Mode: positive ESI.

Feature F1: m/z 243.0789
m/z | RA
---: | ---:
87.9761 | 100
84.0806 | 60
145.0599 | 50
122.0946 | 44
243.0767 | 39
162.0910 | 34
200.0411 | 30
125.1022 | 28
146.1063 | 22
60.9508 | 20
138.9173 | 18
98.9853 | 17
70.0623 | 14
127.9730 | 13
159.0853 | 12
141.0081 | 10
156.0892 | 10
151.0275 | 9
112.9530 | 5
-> Fragments with one fitting formula: 145.0599 C5H9N2O3+, 84.0806 C5H10N+. Possible markers: 84.0806 (lysine or pipecolate immonium).

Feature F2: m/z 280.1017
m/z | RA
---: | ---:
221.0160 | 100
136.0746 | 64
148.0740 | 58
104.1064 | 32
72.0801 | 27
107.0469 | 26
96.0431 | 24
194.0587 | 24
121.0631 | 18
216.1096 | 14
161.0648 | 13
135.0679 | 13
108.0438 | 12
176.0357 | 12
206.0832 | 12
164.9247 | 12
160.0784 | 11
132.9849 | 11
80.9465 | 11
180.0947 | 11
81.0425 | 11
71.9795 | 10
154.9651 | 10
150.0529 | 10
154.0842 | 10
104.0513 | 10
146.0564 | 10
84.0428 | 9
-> Fragments with one fitting formula: 104.1064 C5H14NO+, 72.0801 C4H10N+. Possible markers: 104.1064 (choline).

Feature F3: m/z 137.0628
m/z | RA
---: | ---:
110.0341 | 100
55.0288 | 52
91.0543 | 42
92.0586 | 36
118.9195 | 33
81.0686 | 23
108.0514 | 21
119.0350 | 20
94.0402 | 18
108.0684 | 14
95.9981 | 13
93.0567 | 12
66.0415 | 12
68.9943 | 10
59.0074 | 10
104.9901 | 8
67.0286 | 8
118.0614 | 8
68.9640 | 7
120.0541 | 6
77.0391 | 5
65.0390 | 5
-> No annotation.

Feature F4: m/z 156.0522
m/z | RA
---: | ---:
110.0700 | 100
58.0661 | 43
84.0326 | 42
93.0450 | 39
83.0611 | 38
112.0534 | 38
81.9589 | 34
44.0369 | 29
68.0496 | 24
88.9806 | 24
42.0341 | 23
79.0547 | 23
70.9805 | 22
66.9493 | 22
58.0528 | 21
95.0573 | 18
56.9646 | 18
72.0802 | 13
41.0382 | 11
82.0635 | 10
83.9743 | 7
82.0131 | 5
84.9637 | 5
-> Fragments with one fitting formula: 83.0611 C4H7N2+, 79.0547 C6H7+.

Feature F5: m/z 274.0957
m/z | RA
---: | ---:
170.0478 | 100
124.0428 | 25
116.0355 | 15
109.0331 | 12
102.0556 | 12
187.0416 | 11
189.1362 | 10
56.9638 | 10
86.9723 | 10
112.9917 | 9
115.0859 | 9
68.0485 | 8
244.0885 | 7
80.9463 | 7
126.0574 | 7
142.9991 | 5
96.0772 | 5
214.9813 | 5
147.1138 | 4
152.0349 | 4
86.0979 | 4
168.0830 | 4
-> Fragments with one fitting formula: 115.0859 C5H11N2O+, 102.0556 C4H8NO2+.

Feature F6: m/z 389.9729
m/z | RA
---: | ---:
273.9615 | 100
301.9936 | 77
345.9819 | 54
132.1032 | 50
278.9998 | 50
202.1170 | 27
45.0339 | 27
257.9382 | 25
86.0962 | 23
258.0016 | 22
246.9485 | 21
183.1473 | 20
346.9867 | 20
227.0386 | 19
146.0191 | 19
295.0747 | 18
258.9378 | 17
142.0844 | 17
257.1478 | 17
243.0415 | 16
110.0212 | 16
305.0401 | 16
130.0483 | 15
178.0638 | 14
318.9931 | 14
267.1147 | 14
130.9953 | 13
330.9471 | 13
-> Losses from the precursor: CO2 to 345.9819. Fragments with one fitting formula: 86.0962 C5H12N+, 45.0339 C2H5O+. Possible markers: 86.0962 (leucine or isoleucine immonium).

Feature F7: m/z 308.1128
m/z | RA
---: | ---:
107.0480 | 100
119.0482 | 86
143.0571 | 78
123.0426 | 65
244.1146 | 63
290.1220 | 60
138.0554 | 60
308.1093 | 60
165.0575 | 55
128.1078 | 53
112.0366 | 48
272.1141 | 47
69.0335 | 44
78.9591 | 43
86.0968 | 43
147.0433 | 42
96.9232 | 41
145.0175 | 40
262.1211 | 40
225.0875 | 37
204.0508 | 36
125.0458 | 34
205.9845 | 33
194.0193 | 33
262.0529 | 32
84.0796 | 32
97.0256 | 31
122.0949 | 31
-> Fragments with one fitting formula: 138.0554 C7H8NO2+, 128.1078 C7H14NO+, 86.0968 C5H12N+, 84.0796 C5H10N+. Possible markers: 86.0968 (leucine or isoleucine immonium), 84.0796 (lysine or pipecolate immonium).

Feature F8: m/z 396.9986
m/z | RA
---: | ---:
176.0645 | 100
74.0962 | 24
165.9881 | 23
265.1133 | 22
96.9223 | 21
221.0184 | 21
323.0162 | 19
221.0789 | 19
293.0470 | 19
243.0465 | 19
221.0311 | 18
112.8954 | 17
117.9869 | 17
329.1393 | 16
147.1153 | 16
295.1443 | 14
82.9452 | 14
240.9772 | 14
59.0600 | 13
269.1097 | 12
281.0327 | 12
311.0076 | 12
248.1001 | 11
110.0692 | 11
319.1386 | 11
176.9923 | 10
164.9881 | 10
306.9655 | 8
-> Fragments with one fitting formula: 74.0962 C4H12N+, 59.0600 C2H7N2+.

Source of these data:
Organism or sample type: Homo sapiens
Mass spectrometer: 6545 Q-TOF LC/MS
Dataset: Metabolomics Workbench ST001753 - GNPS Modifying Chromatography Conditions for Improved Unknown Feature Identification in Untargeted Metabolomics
